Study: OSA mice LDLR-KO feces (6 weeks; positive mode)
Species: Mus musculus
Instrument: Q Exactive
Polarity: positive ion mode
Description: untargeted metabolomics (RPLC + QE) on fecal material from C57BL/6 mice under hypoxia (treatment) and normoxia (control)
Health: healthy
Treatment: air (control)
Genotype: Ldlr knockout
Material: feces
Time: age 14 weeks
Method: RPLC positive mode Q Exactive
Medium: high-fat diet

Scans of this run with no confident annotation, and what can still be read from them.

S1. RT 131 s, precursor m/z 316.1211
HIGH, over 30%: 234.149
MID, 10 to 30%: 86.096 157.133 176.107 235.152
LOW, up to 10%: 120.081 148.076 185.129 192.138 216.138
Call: Tentative composition C14H22NO5S+.
Peak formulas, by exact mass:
  m/z 86.096 C5H12N+
  m/z 120.081 C8H10N+
  m/z 148.076 C9H10NO+
  m/z 176.107 C11H14NO+
  m/z 192.138 C12H18NO+
  m/z 216.138 C14H18NO+
  m/z 234.149 C14H20NO2+

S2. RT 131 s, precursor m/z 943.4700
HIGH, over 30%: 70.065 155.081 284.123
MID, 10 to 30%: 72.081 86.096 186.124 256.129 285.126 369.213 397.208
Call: Ion C40H67N10O16+, likely [M+H]+ of C40H66N10O16; structure open.
Peak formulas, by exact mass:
  m/z 70.065 C4H8N+
  m/z 72.081 C4H10N+
  m/z 86.096 C5H12N+
  m/z 155.081 C7H11N2O2+
  m/z 186.124 C8H16N3O2+

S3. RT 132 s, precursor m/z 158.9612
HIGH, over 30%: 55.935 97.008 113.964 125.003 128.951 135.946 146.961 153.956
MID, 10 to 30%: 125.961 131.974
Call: Reads as inorganic or metal-containing ion.

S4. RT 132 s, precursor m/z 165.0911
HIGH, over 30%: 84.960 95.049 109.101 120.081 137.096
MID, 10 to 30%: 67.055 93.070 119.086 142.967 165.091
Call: Losses from the precursor: CO to 137.096, CH2O2 to 119.086. Low-mass fragments fit 120.081 C8H10N+, 119.086 C9H11+, 109.101 C8H13+, 93.070 C7H9+, 67.055 C5H7+. Often a marker: 120.081 (phenylalanine immonium); isomers are possible. No confident formula. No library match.

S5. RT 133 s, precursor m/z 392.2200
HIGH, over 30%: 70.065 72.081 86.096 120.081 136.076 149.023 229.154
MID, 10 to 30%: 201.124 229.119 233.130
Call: [M+H]+ of C20H29N3O5; a weak lead is Tyr-Pro-Ile, CCC(C)C(NC(=O)C1CCCN1C(=O)C(N)Cc1ccc(O)cc1)C(=O)O or something close to it.
Peak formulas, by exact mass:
  m/z 70.065 C4H8N+
  m/z 72.081 C4H10N+
  m/z 86.096 C5H12N+
  m/z 120.081 C8H10N+
  m/z 136.076 C8H10NO+
  m/z 149.023 C8H5O3+
  m/z 201.124 C9H17N2O3+
  m/z 229.119 C10H17N2O4+
  m/z 229.154 C11H21N2O3+
  m/z 233.130 C13H17N2O2+

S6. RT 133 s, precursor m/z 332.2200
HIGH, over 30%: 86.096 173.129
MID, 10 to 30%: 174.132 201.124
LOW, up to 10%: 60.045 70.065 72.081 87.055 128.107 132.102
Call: [M+H]+ of C15H29N3O5; a weak lead is Ser-Ile-Leu, CCC(C)C(NC(=O)C(N)CO)C(=O)NC(CC(C)C)C(=O)O or something close to it.
Possible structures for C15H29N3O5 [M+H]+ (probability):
  Ser-Ile-Ile, CCC(C)C(NC(=O)C(NC(=O)C(N)CO)C(C)CC)C(=O)O: 16%
  Ser-Ile-Leu, CCC(C)C(NC(=O)C(N)CO)C(=O)NC(CC(C)C)C(=O)O: 10%
  Ser-Leu-Leu, CC(C)CC(NC(=O)C(CC(C)C)NC(=O)C(N)CO)C(=O)O: 4%
  Ser-Leu-Ile, CCC(C)C(NC(=O)C(CC(C)C)NC(=O)C(N)CO)C(=O)O: 4%
  other: 66%
Peak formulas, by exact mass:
  m/z 60.045 C2H6NO+
  m/z 70.065 C4H8N+
  m/z 72.081 C4H10N+
  m/z 86.096 C5H12N+
  m/z 87.055 C3H7N2O+
  m/z 128.107 C7H14NO+
  m/z 132.102 C6H14NO2+
  m/z 173.129 C8H17N2O2+
  m/z 201.124 C9H17N2O3+

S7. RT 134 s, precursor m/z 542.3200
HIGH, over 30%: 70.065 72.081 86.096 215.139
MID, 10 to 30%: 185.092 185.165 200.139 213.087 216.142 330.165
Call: [M+H]+ of C25H43N5O8; a weak lead is CC(C)CC(N)C(=O)NC(CC(=O)O)C(=O)NC(C(=O)N1CCCC1C(=O)NC(C(=O)O)C(C)C)C(C)C or something close to it. Likely class: Polypeptides.
Peak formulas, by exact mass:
  m/z 70.065 C4H8N+
  m/z 72.081 C4H10N+
  m/z 86.096 C5H12N+
  m/z 185.092 C8H13N2O3+
  m/z 185.165 C10H21N2O+
  m/z 200.139 C9H18N3O2+
  m/z 213.087 C9H13N2O4+
  m/z 215.139 C10H19N2O3+
  m/z 330.165 C14H24N3O6+

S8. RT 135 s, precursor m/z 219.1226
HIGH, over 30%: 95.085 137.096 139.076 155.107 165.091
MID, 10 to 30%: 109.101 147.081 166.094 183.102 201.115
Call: Losses from the precursor: 2 H2O to 183.102, 3 H2O to 165.091, CH2O2 + H2O to 155.107. Low-mass fragments fit 109.101 C8H13+, 95.085 C7H11+. No confident formula. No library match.

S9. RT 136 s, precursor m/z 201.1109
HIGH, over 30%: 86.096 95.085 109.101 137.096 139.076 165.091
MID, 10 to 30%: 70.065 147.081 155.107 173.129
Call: Losses from the precursor: 2 H2O to 165.091, CH2O2 to 155.107. Low-mass fragments fit 109.101 C8H13+, 95.085 C7H11+, 70.065 C4H8N+. No confident formula. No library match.

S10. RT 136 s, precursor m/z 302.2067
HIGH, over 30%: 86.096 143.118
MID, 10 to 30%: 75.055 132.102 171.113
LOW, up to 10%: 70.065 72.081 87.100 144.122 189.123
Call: [M+H]+ of C14H27N3O4; a weak lead is Gly-Leu-Ile, CCC(C)C(NC(=O)C(CC(C)C)NC(=O)CN)C(=O)O or something close to it.
Possible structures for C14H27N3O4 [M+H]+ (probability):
  Gly-Ile-Ile, CCC(C)C(NC(=O)C(NC(=O)CN)C(C)CC)C(=O)O: 17%
  Gly-Leu-Ile, CCC(C)C(NC(=O)C(CC(C)C)NC(=O)CN)C(=O)O: 5%
  Gly-Ile-Leu, CCC(C)C(NC(=O)CN)C(=O)NC(CC(C)C)C(=O)O: 4%
  other: 74%
Peak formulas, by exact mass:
  m/z 75.055 C2H7N2O+
  m/z 86.096 C5H12N+
  m/z 132.102 C6H14NO2+
  m/z 143.118 C7H15N2O+
  m/z 171.113 C8H15N2O2+

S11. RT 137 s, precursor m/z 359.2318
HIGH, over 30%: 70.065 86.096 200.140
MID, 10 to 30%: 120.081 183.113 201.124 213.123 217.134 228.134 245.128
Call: [M+H]+ of C16H30N4O5; a weak lead is Leu-Asn-Ile, CCC(C)C(NC(=O)C(CC(N)=O)NC(=O)C(N)CC(C)C)C(=O)O or something close to it.
Possible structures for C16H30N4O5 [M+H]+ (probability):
  Leu-Asn-Ile, CCC(C)C(NC(=O)C(CC(N)=O)NC(=O)C(N)CC(C)C)C(=O)O: 5%
  Ile-Asn-Ile, CCC(C)C(N)C(=O)NC(CC(N)=O)C(=O)NC(C(=O)O)C(C)CC: 5%
  other: 90%
Peak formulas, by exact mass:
  m/z 70.065 C4H8N+
  m/z 86.096 C5H12N+
  m/z 120.081 C8H10N+
  m/z 183.113 C9H15N2O2+
  m/z 200.140 C9H18N3O2+
  m/z 201.124 C9H17N2O3+
  m/z 213.123 C10H17N2O3+
  m/z 217.134 C13H17N2O+
  m/z 228.134 C10H18N3O3+
  m/z 245.128 C14H17N2O2+

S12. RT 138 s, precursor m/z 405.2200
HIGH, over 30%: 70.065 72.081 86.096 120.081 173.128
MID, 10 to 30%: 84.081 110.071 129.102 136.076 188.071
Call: Low-mass fragments fit 120.081 C8H10N+, 86.096 C5H12N+, 84.081 C5H10N+, 72.081 C4H10N+, 70.065 C4H8N+. Often a marker: 120.081 (phenylalanine immonium), 86.096 (leucine or isoleucine immonium), 84.081 (lysine or pipecolate immonium); isomers are possible. Formula candidates: C22H33N2O3S+ 0.21. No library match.

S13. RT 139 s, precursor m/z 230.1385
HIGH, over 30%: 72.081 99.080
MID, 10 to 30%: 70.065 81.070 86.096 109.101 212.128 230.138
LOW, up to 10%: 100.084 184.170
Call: Ion C11H20NO4+, likely [M+H]+ of C11H19NO4; structure open. Likely class: Carboxylic acids and derivatives.
Peak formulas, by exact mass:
  m/z 70.065 C4H8N+
  m/z 72.081 C4H10N+
  m/z 81.070 C6H9+
  m/z 86.096 C5H12N+
  m/z 99.080 C6H11O+
  m/z 109.101 C8H13+
  m/z 212.128 C11H18NO3+
  m/z 230.138 C11H20NO4+ (precursor)

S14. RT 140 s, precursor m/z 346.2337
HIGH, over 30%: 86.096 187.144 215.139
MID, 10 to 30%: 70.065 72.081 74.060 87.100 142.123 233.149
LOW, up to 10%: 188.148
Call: [M+H]+ of C16H31N3O5; a weak lead is Thr-Leu-Ile, CCC(C)C(NC(=O)C(CC(C)C)NC(=O)C(N)C(C)O)C(=O)O or something close to it.
Possible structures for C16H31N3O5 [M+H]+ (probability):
  Thr-Ile-Ile, CCC(C)C(NC(=O)C(NC(=O)C(N)C(C)O)C(C)CC)C(=O)O: 13%
  Thr-Ile-Leu, CCC(C)C(NC(=O)C(N)C(C)O)C(=O)NC(CC(C)C)C(=O)O: 7%
  Thr-Leu-Ile, CCC(C)C(NC(=O)C(CC(C)C)NC(=O)C(N)C(C)O)C(=O)O: 5%
  other: 75%
Peak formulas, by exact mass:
  m/z 70.065 C4H8N+
  m/z 72.081 C4H10N+
  m/z 74.060 C3H8NO+
  m/z 86.096 C5H12N+
  m/z 142.123 C8H16NO+
  m/z 187.144 C9H19N2O2+
  m/z 215.139 C10H19N2O3+
  m/z 233.149 C10H21N2O4+

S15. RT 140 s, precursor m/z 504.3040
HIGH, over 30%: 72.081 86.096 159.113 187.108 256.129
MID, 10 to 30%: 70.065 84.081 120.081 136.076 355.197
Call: Tentative composition C23H48NNaO7P+. The call may need more than this one scan.

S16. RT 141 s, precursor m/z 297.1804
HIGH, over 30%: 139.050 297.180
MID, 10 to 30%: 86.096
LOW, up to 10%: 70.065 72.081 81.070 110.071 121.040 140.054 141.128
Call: Ion formula C15H25N2O4+; adduct and structure open. This scan alone may not settle the call.
Peak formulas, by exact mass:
  m/z 70.065 C4H8N+
  m/z 72.081 C4H10N+
  m/z 81.070 C6H9+
  m/z 86.096 C5H12N+
  m/z 121.040 C6H5N2O+
  m/z 139.050 C6H7N2O2+
  m/z 141.128 C9H17O+
  m/z 297.180 C15H25N2O4+ (precursor)

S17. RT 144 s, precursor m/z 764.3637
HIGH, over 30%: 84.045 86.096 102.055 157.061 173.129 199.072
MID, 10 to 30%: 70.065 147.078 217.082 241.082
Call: Ion C31H54N7O15+, likely [M+H]+ of C31H53N7O15; structure open.
Peak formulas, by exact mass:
  m/z 70.065 C4H8N+
  m/z 84.045 C4H6NO+
  m/z 86.096 C5H12N+
  m/z 102.055 C4H8NO2+
  m/z 147.078 C8H9N3+•
  m/z 157.061 C6H9N2O3+
  m/z 173.129 C8H17N2O2+

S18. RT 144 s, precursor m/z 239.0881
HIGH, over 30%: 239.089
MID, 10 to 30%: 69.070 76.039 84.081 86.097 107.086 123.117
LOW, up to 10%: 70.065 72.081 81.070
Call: Low-mass fragments fit 107.086 C8H11+, 81.070 C6H9+, 76.039 C2H6NO2+, 69.070 C5H9+. No confident formula. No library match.

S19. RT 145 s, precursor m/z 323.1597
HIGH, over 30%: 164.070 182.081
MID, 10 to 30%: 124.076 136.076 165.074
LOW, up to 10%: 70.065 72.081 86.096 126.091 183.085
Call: Tentative composition C16H23N2O5+.
Peak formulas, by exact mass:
  m/z 86.096 C5H12N+
  m/z 124.076 C7H10NO+
  m/z 136.076 C8H10NO+
  m/z 164.070 C9H10NO2+
  m/z 182.081 C9H12NO3+

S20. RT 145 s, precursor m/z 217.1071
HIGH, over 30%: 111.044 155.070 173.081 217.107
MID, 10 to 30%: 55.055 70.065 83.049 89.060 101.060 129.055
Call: Losses from the precursor: C6H10O5 to 55.055. Low-mass fragments fit 89.060 C4H9O2+, 70.065 C4H8N+, 55.055 C4H7+. Often a marker: 89.060 (polyethylene glycol unit), 70.065 (proline immonium); isomers are possible. No confident formula. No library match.

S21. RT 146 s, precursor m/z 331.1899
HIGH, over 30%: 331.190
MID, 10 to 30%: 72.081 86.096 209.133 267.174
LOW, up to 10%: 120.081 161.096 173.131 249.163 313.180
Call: Losses from the precursor: H2O to 313.180, CH2O2 + H2O to 267.174. Low-mass fragments fit 120.081 C8H10N+, 86.096 C5H12N+, 72.081 C4H10N+. Often a marker: 120.081 (phenylalanine immonium), 86.096 (leucine or isoleucine immonium); isomers are possible. No confident formula. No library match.

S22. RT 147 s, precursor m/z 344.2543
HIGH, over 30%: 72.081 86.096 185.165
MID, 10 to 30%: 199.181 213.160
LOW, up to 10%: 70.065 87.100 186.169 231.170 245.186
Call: [M+H]+ of C17H33N3O4; a weak lead is Val-Leu-Ile, CCC(C)C(NC(=O)C(CC(C)C)NC(=O)C(N)C(C)C)C(=O)O or something close to it.
Possible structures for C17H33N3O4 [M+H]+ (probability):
  Val-Ile-Ile, CCC(C)C(NC(=O)C(NC(=O)C(N)C(C)C)C(C)CC)C(=O)O: 6%
  Val-Ile-Leu, CCC(C)C(NC(=O)C(N)C(C)C)C(=O)NC(CC(C)C)C(=O)O: 4%
  Val-Leu-Ile, CCC(C)C(NC(=O)C(CC(C)C)NC(=O)C(N)C(C)C)C(=O)O: 3%
  other: 87%
Peak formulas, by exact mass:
  m/z 70.065 C4H8N+
  m/z 72.081 C4H10N+
  m/z 86.096 C5H12N+
  m/z 185.165 C10H21N2O+
  m/z 199.181 C11H23N2O+
  m/z 213.160 C11H21N2O2+
  m/z 231.170 C11H23N2O3+
  m/z 245.186 C12H25N2O3+

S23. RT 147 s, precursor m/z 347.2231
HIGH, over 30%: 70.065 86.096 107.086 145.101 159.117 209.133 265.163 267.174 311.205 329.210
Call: Low-mass fragments fit 159.117 C12H15+, 145.101 C11H13+, 107.086 C8H11+, 86.096 C5H12N+, 70.065 C4H8N+. Often a marker: 86.096 (leucine or isoleucine immonium), 70.065 (proline immonium); isomers are possible. No confident formula. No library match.

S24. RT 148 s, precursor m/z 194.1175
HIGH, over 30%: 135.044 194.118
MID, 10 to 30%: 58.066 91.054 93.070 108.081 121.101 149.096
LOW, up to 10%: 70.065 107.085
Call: Ion C11H16NO2+, likely [M+H]+ of C11H15NO2; structure open.
Peak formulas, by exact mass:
  m/z 58.066 C3H8N+
  m/z 70.065 C4H8N+
  m/z 91.054 C7H7+
  m/z 93.070 C7H9+
  m/z 107.085 C8H11+
  m/z 108.081 C7H10N+
  m/z 121.101 C9H13+
  m/z 135.044 C8H7O2+
  m/z 149.096 C10H13O+
  m/z 194.118 C11H16NO2+ (precursor)

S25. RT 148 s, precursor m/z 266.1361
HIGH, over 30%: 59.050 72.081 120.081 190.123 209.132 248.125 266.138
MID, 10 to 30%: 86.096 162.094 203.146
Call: Tentative composition C14H20NO4+. This scan alone may not settle the call.

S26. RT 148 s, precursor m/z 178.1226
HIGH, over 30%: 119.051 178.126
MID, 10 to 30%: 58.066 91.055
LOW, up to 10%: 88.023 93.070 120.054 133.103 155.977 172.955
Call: Low-mass fragments fit 93.070 C7H9+, 91.055 C7H7+, 58.066 C3H8N+. Often a marker: 91.055 (benzyl or tropylium); isomers are possible. No confident formula. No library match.

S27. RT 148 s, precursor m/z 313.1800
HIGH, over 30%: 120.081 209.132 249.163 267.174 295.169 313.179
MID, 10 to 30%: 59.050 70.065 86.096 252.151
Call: Losses from the precursor: H2O to 295.169, CH2O2 to 267.174, CH2O2 + H2O to 249.163. Low-mass fragments fit 120.081 C8H10N+, 86.096 C5H12N+, 70.065 C4H8N+, 59.050 C3H7O+. Often a marker: 120.081 (phenylalanine immonium), 86.096 (leucine or isoleucine immonium), 70.065 (proline immonium); isomers are possible. No confident formula. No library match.

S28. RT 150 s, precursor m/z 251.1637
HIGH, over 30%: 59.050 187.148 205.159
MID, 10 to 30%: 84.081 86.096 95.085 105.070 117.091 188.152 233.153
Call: Losses from the precursor: H2O to 233.153, CH2O2 to 205.159, CH2O2 + H2O to 187.148. Low-mass fragments fit 105.070 C8H9+, 95.085 C7H11+, 86.096 C5H12N+, 84.081 C5H10N+, 59.050 C3H7O+. Often a marker: 86.096 (leucine or isoleucine immonium), 84.081 (lysine or pipecolate immonium); isomers are possible. No confident formula. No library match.

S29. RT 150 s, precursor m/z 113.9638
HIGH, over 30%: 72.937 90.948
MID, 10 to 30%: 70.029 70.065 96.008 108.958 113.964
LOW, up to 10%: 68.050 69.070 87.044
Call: Likely iron adduct ion: FeC2H4NO+.

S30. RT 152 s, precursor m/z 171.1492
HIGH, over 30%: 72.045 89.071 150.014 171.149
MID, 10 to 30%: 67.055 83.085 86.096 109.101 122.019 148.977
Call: Tentatively 3-Cyclohexyl-1,1-dimethylurea, CN(C)C(=O)NC1CCCCC1 (C9H18N2O, [M+H]+).
Possible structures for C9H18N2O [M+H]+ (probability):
  3-Cyclohexyl-1,1-dimethylurea, CN(C)C(=O)NC1CCCCC1: 61%
  other: 39%
Peak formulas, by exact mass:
  m/z 67.055 C5H7+
  m/z 72.045 C3H6NO+
  m/z 83.085 C6H11+
  m/z 86.096 C5H12N+
  m/z 89.071 C3H9N2O+
  m/z 109.101 C8H13+
  m/z 171.149 C9H19N2O+ (precursor)

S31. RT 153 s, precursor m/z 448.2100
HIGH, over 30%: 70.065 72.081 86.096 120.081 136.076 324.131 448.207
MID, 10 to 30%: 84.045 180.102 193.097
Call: Low-mass fragments fit 120.081 C8H10N+, 86.096 C5H12N+, 84.045 C4H6NO+, 72.081 C4H10N+, 70.065 C4H8N+. Often a marker: 120.081 (phenylalanine immonium), 86.096 (leucine or isoleucine immonium), 84.045 (glutamate or glutamine fragment); isomers are possible. Formula candidates: C22H30N3O7+ 0.08. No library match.

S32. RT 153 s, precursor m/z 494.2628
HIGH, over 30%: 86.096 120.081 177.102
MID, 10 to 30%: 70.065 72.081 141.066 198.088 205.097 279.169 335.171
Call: Tentative composition C23H36N5O7+.
Peak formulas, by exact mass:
  m/z 70.065 C4H8N+
  m/z 72.081 C4H10N+
  m/z 86.096 C5H12N+
  m/z 120.081 C8H10N+
  m/z 141.066 C6H9N2O2+
  m/z 177.102 C10H13N2O+
  m/z 198.088 C8H12N3O3+
  m/z 205.097 C11H13N2O2+
  m/z 279.169 C15H23N2O3+
  m/z 335.171 C16H23N4O4+

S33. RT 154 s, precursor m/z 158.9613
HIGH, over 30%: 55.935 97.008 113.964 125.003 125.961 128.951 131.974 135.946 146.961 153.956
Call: Reads as inorganic or metal-containing ion.

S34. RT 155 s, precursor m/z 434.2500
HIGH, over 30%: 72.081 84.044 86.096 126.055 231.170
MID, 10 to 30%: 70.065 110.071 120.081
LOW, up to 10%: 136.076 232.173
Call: Ion C19H36N3O8+, likely [M+H]+ of C19H35N3O8; structure open.
Peak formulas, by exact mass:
  m/z 70.065 C4H8N+
  m/z 72.081 C4H10N+
  m/z 84.044 C4H6NO+
  m/z 86.096 C5H12N+
  m/z 110.071 C5H8N3+
  m/z 120.081 C8H10N+
  m/z 126.055 C6H8NO2+
  m/z 136.076 C8H10NO+
  m/z 231.170 C11H23N2O3+
